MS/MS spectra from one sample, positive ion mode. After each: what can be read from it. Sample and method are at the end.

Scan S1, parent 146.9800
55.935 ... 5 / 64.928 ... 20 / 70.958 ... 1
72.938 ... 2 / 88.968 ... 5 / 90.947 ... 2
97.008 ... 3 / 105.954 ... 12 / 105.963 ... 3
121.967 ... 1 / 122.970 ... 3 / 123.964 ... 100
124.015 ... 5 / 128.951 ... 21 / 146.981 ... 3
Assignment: Reads as inorganic or metal-containing ion. RT 1.4 min.

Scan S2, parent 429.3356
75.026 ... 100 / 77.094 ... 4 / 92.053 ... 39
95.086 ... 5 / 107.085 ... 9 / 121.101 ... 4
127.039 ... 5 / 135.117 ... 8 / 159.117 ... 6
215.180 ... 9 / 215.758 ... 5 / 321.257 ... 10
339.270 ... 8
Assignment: Unknown. RT 5.9 min.

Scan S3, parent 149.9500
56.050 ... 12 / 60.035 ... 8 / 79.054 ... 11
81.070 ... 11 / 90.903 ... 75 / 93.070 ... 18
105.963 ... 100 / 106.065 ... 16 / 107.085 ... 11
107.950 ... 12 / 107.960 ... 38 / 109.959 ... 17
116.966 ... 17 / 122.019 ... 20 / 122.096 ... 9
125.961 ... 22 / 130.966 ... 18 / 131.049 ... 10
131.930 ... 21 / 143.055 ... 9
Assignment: Reads as inorganic or metal-containing ion. RT 3.2 min.

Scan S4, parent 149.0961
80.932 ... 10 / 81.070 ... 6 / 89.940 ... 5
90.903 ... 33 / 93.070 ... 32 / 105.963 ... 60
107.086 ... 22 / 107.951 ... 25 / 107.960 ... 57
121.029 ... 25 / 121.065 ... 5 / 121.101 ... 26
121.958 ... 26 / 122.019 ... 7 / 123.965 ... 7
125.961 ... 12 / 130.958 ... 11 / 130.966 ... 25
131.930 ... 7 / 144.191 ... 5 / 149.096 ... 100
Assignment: Tentative composition C10H13O+. RT 4.1 min.

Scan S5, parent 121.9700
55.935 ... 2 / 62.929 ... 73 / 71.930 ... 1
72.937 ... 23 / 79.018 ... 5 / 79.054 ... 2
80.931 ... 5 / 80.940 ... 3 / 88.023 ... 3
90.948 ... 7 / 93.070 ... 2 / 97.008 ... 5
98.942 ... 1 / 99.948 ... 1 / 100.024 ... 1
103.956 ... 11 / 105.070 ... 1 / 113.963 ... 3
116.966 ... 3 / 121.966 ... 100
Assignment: Reads as inorganic or metal-containing ion. RT 4.0 min.

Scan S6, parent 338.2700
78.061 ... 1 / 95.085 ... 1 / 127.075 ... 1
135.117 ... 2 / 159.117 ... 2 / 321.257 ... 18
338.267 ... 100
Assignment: Not annotated. RT 5.3 min.

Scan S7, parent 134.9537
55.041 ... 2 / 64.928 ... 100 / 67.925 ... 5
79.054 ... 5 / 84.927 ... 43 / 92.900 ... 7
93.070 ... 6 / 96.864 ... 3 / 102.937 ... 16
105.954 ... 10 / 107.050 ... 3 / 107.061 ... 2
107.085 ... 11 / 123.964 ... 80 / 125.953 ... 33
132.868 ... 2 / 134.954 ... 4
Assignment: Reads as inorganic or metal-containing ion. RT 6.0 min.

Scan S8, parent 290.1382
57.961 ... 6 / 102.858 ... 8 / 105.034 ... 9 = C7H5O+ (C9H15NO3 lost)
141.043 ... 8 / 168.102 ... 100 = C9H14NO2+ (C7H6O2 lost) / 243.797 ... 8
267.059 ... 18 / 290.138 ... 36 = C16H20NO4+ precursor
Assignment: Tentatively Norcocaine, COC(=O)C1C2CCC(CC1OC(=O)c1ccccc1)N2 (C16H19NO4, [M+H]+). Class: Benzene and substituted derivatives. RT 2.5 min.
Ranked candidates for C16H19NO4 [M+H]+: 55% Norcocaine, COC(=O)C1C2CCC(CC1OC(=O)c1ccccc1)N2; 27% Benzoylecgonine, CN1C2CCC1C(C(=O)O)C(OC(=O)c1ccccc1)C2; 18% none of these

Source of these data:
Sample origin: Rattus
Acquired on: Q Exactive
Preparation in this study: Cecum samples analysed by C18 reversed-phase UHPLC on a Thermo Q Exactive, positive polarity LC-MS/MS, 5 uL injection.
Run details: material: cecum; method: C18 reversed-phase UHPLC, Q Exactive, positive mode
Project: SEED - Rat Cecum
Repository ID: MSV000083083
